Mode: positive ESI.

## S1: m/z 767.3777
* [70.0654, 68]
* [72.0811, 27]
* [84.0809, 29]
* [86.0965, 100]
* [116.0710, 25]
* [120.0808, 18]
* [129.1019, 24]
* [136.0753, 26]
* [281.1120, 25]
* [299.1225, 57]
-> Fragments with one fitting formula: 120.0808 C8H10N+, 116.0710 C5H10NO2+, 86.0965 C5H12N+, 84.0809 C5H10N+, 72.0811 C4H10N+, 70.0654 C4H8N+. Often a marker: 120.0808 (phenylalanine immonium), 86.0965 (leucine or isoleucine immonium), 84.0809 (lysine or pipecolate immonium); isomers are possible. Retention time: 2.4 min.

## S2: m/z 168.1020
* [55.0548, 22] C4H7+
* [82.0653, 59] C5H8N+ loss of C4H6O2
* [84.9598, 94]
* [107.0856, 26] C8H11+ loss of CH3NO2
* [113.0471, 21]
* [121.0648, 53] C8H9O+ loss of CH5NO
* [126.0550, 56] C6H8NO2+ loss of C3H6
* [126.0914, 42] C7H12NO+ loss of C2H2O
* [150.0908, 22] C9H12NO+ loss of H2O
* [168.1019, 100] precursor
-> Composition C9H14NO2+; not identified further. Confidence 0.92. Retention time: 2.3 min.

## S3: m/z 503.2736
* [70.0655, 34] C4H8N+
* [72.0811, 37] C4H10N+
* [84.0809, 25] C5H10N+
* [86.0965, 100] C5H12N+
* [110.0714, 13] C5H8N3+
* [116.0706, 14] C5H10NO2+
* [129.1023, 18] C6H13N2O+
* [197.1283, 13] C10H17N2O2+
* [215.1392, 17] C10H19N2O3+
* [243.1339, 31] C11H19N2O4+
-> Tentative composition C22H39N4O9+. Confidence 0.58. Retention time: 2.1 min.
Chance of each structure for C22H38N4O9 [M+H]+: CC(C)CC(N)C(=O)NC(CCC(=O)O)C(=O)NC(CCC(=O)O)C(=O)NC(CC(C)C)C(=O)O 0.07 | CCC(C)C(NC(=O)C(CCC(=O)O)NC(=O)C(CCC(=O)O)NC(=O)C(N)CC(C)C)C(=O)O (in silico) 0.03 | something else 0.90

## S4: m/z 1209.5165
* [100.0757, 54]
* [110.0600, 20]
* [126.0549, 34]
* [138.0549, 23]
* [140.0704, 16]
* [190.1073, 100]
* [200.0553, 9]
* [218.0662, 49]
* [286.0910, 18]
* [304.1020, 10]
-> No annotation. Retention time: 2.4 min.

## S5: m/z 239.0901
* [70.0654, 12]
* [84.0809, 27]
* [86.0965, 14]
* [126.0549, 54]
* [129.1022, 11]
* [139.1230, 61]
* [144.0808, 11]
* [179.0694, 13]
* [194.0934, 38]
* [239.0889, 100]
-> Neutral losses: C2H4O2 to 179.0694. Fragments with one fitting formula: 144.0808 C10H10N+, 86.0965 C5H12N+, 84.0809 C5H10N+, 70.0654 C4H8N+. Often a marker: 86.0965 (leucine or isoleucine immonium), 84.0809 (lysine or pipecolate immonium), 70.0654 (proline immonium); isomers are possible. Retention time: 2.1 min.

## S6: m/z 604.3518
* [70.0654, 85]
* [72.0811, 49]
* [84.0809, 44]
* [86.0965, 100]
* [89.0598, 32] C4H9O2+
* [116.0707, 26]
* [120.0809, 31]
* [129.1022, 25]
* [203.1431, 37] C14H19O+
* [245.1129, 50]
-> Tentative composition C26H54NO14+. A better scan would help confirm this. Confidence 0.89. Retention time: 2.4 min.

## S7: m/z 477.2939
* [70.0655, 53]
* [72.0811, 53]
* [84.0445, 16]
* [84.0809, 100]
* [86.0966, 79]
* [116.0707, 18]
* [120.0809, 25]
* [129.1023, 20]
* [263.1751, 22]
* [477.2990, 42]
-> Tentative formulas, best first: C26H41N2O6+, score 0.14. Fragments with one fitting formula: 120.0809 C8H10N+, 116.0707 C5H10NO2+, 86.0966 C5H12N+, 84.0809 C5H10N+, 84.0445 C4H6NO+, 72.0811 C4H10N+, 70.0655 C4H8N+. Often a marker: 120.0809 (phenylalanine immonium), 86.0966 (leucine or isoleucine immonium), 84.0809 (lysine or pipecolate immonium); isomers are possible. Retention time: 2.4 min.

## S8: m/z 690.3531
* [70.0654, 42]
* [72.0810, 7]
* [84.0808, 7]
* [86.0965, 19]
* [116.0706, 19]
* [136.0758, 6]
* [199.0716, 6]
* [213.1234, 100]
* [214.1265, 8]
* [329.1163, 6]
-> Fragments with one fitting formula: 116.0706 C5H10NO2+, 86.0965 C5H12N+, 84.0808 C5H10N+, 72.0810 C4H10N+, 70.0654 C4H8N+. Often a marker: 86.0965 (leucine or isoleucine immonium), 70.0654 (proline immonium); isomers are possible. Retention time: 2.1 min.

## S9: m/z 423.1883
* [70.0655, 9] C4H8N+
* [72.0811, 7] C4H10N+
* [84.0809, 8] C5H10N+
* [86.0965, 25] C5H12N+
* [110.0713, 3]
* [116.0706, 5] C5H10NO2+
* [120.0807, 7] C8H10N+
* [129.1022, 4] C6H13N2O+
* [201.1233, 4] C9H17N2O3+
* [423.1893, 100] precursor
-> Likely formula C22H28N2O5 ([M+Na]+, ion C22H28N2NaO5+). This ion alone may not settle the call. Confidence 0.79. Retention time: 2.5 min.

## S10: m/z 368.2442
* [70.0655, 17] C4H8N+
* [84.0809, 19] C5H10N+
* [86.0966, 29] C5H12N+
* [193.1221, 13] C12H17O2+
* [290.2112, 19] C18H28NO2+ loss of C2H6O3
* [332.2217, 100] C20H30NO3+ loss of 2 H2O
* [333.2262, 25]
* [350.2331, 90] C20H32NO4+ loss of H2O
* [351.2384, 20]
* [368.2458, 76] precursor
-> Likely formula C20H33NO5 ([M+H]+, ion C20H34NO5+). Confidence 0.82. Retention time: 2.6 min.

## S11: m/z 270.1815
* [81.0701, 25] C6H9+
* [84.0809, 31] C5H10N+
* [95.0856, 23] C7H11+
* [105.0698, 25] C8H9+
* [119.0854, 18] C9H11+
* [132.0768, 41] C4H10N3O2+
* [139.1117, 18] C9H15O+
* [235.1687, 24] C13H21N3O+•
* [252.1708, 100] C13H22N3O2+ loss of H2O
* [270.1808, 53] precursor
-> Likely formula C13H23N3O3 ([M+H]+, ion C13H24N3O3+). Confidence 0.82. Retention time: 2.5 min.

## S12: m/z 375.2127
* [70.0654, 10] C4H8N+
* [84.0809, 9] C5H10N+
* [86.0965, 29] C5H12N+
* [140.1069, 100] C8H14NO+
* [182.1174, 9] C10H16NO2+
* [200.1280, 50] C10H18NO3+
* [218.1387, 26] C10H20NO4+
* [228.1229, 15] C11H18NO4+
* [239.1753, 23] C13H23N2O2+
* [246.1333, 36] C11H20NO5+
-> Tentative composition C17H31N2O7+. This ion alone may not settle the call. Confidence 0.74. Retention time: 2.1 min.

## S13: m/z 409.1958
* [86.0965, 39] C5H12N+
* [120.0808, 27] C8H10N+
* [140.1070, 100] C8H14NO+
* [166.0863, 18] C9H12NO2+
* [174.0913, 17] C11H12NO+
* [234.1125, 40] C13H16NO3+
* [252.1229, 17] C13H18NO4+
* [262.1071, 19] C14H16NO4+
* [273.1594, 23] C16H21N2O2+
* [280.1175, 37] C14H18NO5+
-> Tentative composition C20H29N2O7+. Confidence 0.51. Retention time: 2.5 min.

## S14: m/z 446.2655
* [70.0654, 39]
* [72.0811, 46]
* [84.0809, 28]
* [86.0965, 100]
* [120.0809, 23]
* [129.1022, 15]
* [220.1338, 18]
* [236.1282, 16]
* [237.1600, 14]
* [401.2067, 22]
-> Neutral losses: C2H7N to 401.2067. Fragments with one fitting formula: 120.0809 C8H10N+, 86.0965 C5H12N+, 84.0809 C5H10N+, 72.0811 C4H10N+, 70.0654 C4H8N+. Often a marker: 120.0809 (phenylalanine immonium), 86.0965 (leucine or isoleucine immonium), 84.0809 (lysine or pipecolate immonium); isomers are possible. Retention time: 2.5 min.

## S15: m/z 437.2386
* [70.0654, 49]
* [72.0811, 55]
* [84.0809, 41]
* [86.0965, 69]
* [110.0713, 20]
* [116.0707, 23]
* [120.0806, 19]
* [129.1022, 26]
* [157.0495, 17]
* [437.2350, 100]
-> Tentative formulas, best first: C21H33N4O6+, score 0.09. Fragments with one fitting formula: 120.0806 C8H10N+, 116.0707 C5H10NO2+, 86.0965 C5H12N+, 84.0809 C5H10N+, 72.0811 C4H10N+, 70.0654 C4H8N+. Often a marker: 120.0806 (phenylalanine immonium), 86.0965 (leucine or isoleucine immonium), 84.0809 (lysine or pipecolate immonium); isomers are possible. Retention time: 2.1 min.

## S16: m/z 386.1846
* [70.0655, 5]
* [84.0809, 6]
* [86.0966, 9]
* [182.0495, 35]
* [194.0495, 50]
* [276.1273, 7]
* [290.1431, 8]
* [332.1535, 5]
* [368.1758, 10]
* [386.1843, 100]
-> Neutral losses: H2O to 368.1758. Fragments with one fitting formula: 86.0966 C5H12N+, 84.0809 C5H10N+, 70.0655 C4H8N+. Often a marker: 86.0966 (leucine or isoleucine immonium); isomers are possible. Retention time: 2.5 min.

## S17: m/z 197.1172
* [76.0396, 25]
* [95.0855, 46] C7H11+
* [107.0855, 23] C8H11+ loss of C3H6O3
* [113.0597, 53] C6H9O2+ loss of C5H8O
* [133.1012, 25]
* [135.1168, 39] C10H15+ loss of CH2O3
* [137.0961, 29] C9H13O+ loss of C2H4O2
* [152.1069, 45]
* [179.1066, 82] C11H15O2+ loss of H2O
* [197.1171, 100] precursor
-> Likely formula C11H16O3 ([M+H]+, ion C11H17O3+). Confidence 0.72. Retention time: 2.5 min.

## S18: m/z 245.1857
* [72.0810, 66] C4H10N+
* [86.0965, 39] C5H12N+
* [121.1011, 25]
* [146.1175, 44] C7H16NO2+ loss of C5H9NO
* [149.0961, 7] C10H13O+ loss of C2H12N2O2
* [152.0706, 100]
* [163.1119, 6] C11H15O+ loss of CH10N2O2
* [167.1067, 5] C10H15O2+ loss of C2H10N2O
* [191.1066, 8]
* [200.0737, 6]
-> Likely formula C12H24N2O3 ([M+H]+, ion C12H25N2O3+). Confidence 0.99. Retention time: 2.2 min.
Chance of each structure for C12H24N2O3 [M+H]+: COC(=O)C(CC(C)C)NC(=O)C(N)C(C)C 0.11 | something else 0.89

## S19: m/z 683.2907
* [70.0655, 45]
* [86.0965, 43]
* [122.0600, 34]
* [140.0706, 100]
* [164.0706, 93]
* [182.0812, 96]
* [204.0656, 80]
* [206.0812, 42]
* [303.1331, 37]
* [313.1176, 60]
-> Fragments with one fitting formula: 86.0965 C5H12N+, 70.0655 C4H8N+. Often a marker: 86.0965 (leucine or isoleucine immonium), 70.0655 (proline immonium); isomers are possible. Retention time: 2.2 min.

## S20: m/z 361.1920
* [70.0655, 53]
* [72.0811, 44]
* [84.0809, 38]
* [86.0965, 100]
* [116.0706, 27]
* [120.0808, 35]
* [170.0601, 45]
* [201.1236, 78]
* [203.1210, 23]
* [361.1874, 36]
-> Tentative formulas, best first: C20H26FN2O3+, score 0.10. Fragments with one fitting formula: 120.0808 C8H10N+, 116.0706 C5H10NO2+, 86.0965 C5H12N+, 84.0809 C5H10N+, 72.0811 C4H10N+, 70.0655 C4H8N+. Often a marker: 120.0808 (phenylalanine immonium), 86.0965 (leucine or isoleucine immonium), 84.0809 (lysine or pipecolate immonium); isomers are possible. Retention time: 2.3 min.

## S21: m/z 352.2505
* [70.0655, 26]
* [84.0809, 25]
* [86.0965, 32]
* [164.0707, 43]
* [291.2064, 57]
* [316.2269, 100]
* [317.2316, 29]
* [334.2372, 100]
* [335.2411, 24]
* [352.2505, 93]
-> Fragments with one fitting formula: 86.0965 C5H12N+, 84.0809 C5H10N+, 70.0655 C4H8N+. Often a marker: 86.0965 (leucine or isoleucine immonium), 84.0809 (lysine or pipecolate immonium), 70.0655 (proline immonium); isomers are possible. Retention time: 2.6 min.

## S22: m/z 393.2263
* [70.0654, 26] C4H8N+
* [72.0810, 46] C4H10N+
* [84.0809, 24] C5H10N+
* [86.0965, 100] C5H12N+
* [120.0808, 23] C8H10N+
* [128.1069, 30] C7H14NO+
* [150.0914, 21] C9H12NO+
* [309.1800, 66] C16H25N2O4+ loss of CH8O4
* [310.1834, 16]
* [357.2021, 23] C17H29N2O6+ loss of 2 H2O
-> Likely formula C17H32N2O8 ([M+H]+, ion C17H33N2O8+). Class: Carboxylic acids and derivatives. Confidence 0.77. Retention time: 2.2 min.

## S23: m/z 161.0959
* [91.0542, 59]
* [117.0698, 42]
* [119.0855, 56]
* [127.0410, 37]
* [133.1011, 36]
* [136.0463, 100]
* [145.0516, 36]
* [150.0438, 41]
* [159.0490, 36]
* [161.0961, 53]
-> Neutral losses: C2H2O to 119.0855. Fragments with one fitting formula: 119.0855 C9H11+, 117.0698 C9H9+, 91.0542 C7H7+. Often a marker: 91.0542 (benzyl or tropylium); isomers are possible. Retention time: 2.3 min.

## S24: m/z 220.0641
* [57.0704, 49] C4H9+
* [59.9907, 30] CH2NS+
* [84.0809, 39] C5H10N+
* [101.0420, 19] C5H9S+
* [119.0855, 34]
* [145.9906, 100] C4H4NO3S+ loss of C4H10O
* [159.1169, 40]
* [174.0584, 23] C7H12NO2S+ loss of CH2O2
* [179.1067, 23]
* [220.0639, 63] precursor
-> Likely formula C8H13NO4S ([M+H]+, ion C8H14NO4S+). Confidence 0.87. Retention time: 2.4 min.

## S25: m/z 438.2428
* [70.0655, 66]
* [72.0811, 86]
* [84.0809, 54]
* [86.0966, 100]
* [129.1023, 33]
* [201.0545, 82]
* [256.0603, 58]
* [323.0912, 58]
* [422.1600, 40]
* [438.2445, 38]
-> Fragments with one fitting formula: 86.0966 C5H12N+, 84.0809 C5H10N+, 72.0811 C4H10N+, 70.0655 C4H8N+. Often a marker: 86.0966 (leucine or isoleucine immonium), 84.0809 (lysine or pipecolate immonium), 70.0655 (proline immonium); isomers are possible. Retention time: 2.4 min.

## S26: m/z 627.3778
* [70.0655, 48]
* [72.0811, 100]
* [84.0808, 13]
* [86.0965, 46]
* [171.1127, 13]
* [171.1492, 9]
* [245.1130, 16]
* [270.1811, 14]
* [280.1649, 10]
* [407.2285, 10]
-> Fragments with one fitting formula: 86.0965 C5H12N+, 84.0808 C5H10N+, 72.0811 C4H10N+, 70.0655 C4H8N+. Often a marker: 86.0965 (leucine or isoleucine immonium), 70.0655 (proline immonium); isomers are possible. Retention time: 2.6 min.

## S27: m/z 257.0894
* [81.0700, 1] C6H9+
* [84.0809, 2] C5H10N+
* [86.0966, 2]
* [98.0602, 1] C5H8NO+
* [141.0656, 2] C6H9N2O2+
* [194.1172, 2]
* [212.1279, 4]
* [216.1023, 1]
* [240.1709, 6]
* [257.0896, 100] precursor
-> Composition C12H14N2NaO3+; not identified further. This ion alone may not settle the call. Confidence 0.98. Retention time: 2.4 min.

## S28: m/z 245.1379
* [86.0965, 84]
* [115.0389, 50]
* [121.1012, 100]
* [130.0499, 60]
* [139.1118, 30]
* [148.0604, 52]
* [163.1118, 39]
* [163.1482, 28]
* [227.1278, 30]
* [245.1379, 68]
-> Neutral losses: H2O to 227.1278. Fragments with one fitting formula: 115.0389 C5H7O3+, 86.0965 C5H12N+. Often a marker: 86.0965 (leucine or isoleucine immonium); isomers are possible. Retention time: 2.4 min.

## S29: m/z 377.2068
* [70.0655, 73] C4H8N+
* [72.0811, 25] C4H10N+
* [84.0809, 21] C5H10N+
* [86.0966, 86] C5H12N+
* [120.0808, 19] C8H10N+
* [183.1493, 37] C10H19N2O+
* [257.1030, 26] C15H15NO3+•
* [341.1862, 19] C20H25N2O3+ loss of 2 H2O
* [359.1967, 51] C20H27N2O4+ loss of H2O
* [377.2071, 100] precursor
-> Tentative composition C20H29N2O5+. Confidence 0.53. Retention time: 2.5 min.

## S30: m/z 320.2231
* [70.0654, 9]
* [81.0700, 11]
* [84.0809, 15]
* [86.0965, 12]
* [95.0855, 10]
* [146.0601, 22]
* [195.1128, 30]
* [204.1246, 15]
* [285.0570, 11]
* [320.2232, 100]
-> Fragments with one fitting formula: 95.0855 C7H11+, 86.0965 C5H12N+, 84.0809 C5H10N+, 81.0700 C6H9+, 70.0654 C4H8N+. Often a marker: 86.0965 (leucine or isoleucine immonium), 84.0809 (lysine or pipecolate immonium), 70.0654 (proline immonium); isomers are possible. Retention time: 2.5 min.

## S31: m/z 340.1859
* [70.0655, 45] C4H8N+
* [72.0811, 24] C4H10N+
* [84.0809, 71] C5H10N+
* [86.0966, 62] C5H12N+
* [116.0706, 100] C5H10NO2+
* [120.0808, 27] C8H10N+
* [134.0964, 73] C9H12N+
* [188.0707, 21]
* [208.0965, 20] C11H14NO3+
* [222.1127, 20] C12H16NO3+
-> [M+H]+ of C16H25N3O5; a weak lead is CCC(C)C(NC(=O)C1CCC(=O)N1)C(=O)N1CCCC1C(=O)O or something close to it. A better scan would help confirm this. Confidence 0.50. Retention time: 2.4 min.
Chance of each structure for C16H25N3O5 [M+H]+: CCC(C)C(NC(=O)C1CCC(=O)N1)C(=O)N1CCCC1C(=O)O 0.50 | CC(C)CC(NC(=O)C1CCC(=O)N1)C(=O)N1CCCC1C(=O)O 0.09 | something else 0.41

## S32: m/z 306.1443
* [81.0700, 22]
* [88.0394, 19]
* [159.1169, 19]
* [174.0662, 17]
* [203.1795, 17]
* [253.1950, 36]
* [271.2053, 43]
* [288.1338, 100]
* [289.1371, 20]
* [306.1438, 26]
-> Neutral losses: H2O to 288.1338. Fragments with one fitting formula: 159.1169 C12H15+, 88.0394 C3H6NO2+, 81.0700 C6H9+. Retention time: 2.4 min.

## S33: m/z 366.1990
* [70.0655, 10] C4H8N+
* [84.0809, 34] C5H10N+
* [86.0965, 53] C5H12N+
* [87.0554, 9] C3H7N2O+
* [120.0808, 22] C8H10N+
* [166.0863, 13] C9H12NO2+
* [173.1286, 100] C8H17N2O2+
* [174.1323, 10]
* [201.1236, 19] C9H17N2O3+
* [276.2069, 11] C16H26N3O+ loss of C2H2O4
-> [M+H]+ of C18H27N3O5; a weak lead is Ser-Leu-Phe, CC(C)CC(NC(=O)C(N)CO)C(=O)NC(Cc1ccccc1)C(=O)O or something close to it. Class: Polypeptides. Confidence 0.52. Retention time: 2.5 min.
Chance of each structure for C18H27N3O5 [M+H]+: Ser-Ile-Phe, CCC(C)C(NC(=O)C(N)CO)C(=O)NC(Cc1ccccc1)C(=O)O 0.23 | Ser-Leu-Phe, CC(C)CC(NC(=O)C(N)CO)C(=O)NC(Cc1ccccc1)C(=O)O 0.13 | something else 0.64

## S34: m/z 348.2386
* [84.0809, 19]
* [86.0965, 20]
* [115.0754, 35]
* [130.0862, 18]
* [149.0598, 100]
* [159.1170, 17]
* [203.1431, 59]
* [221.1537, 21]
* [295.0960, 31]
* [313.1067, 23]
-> Tentative formulas, best first: C17H34NO6+, score 0.38. Fragments with one fitting formula: 86.0965 C5H12N+, 84.0809 C5H10N+. Often a marker: 86.0965 (leucine or isoleucine immonium), 84.0809 (lysine or pipecolate immonium); isomers are possible. Retention time: 2.5 min.

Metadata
Organism or sample type: Mus musculus
Instrument: Q Exactive
Study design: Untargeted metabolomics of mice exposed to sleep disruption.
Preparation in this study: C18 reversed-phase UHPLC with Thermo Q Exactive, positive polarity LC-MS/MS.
Treatment: sleep disruption (group not specified)
Strain: C57BL/6N
Method: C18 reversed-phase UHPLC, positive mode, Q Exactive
Study: ONR MouseStudy
Keywords: Sleep disruption
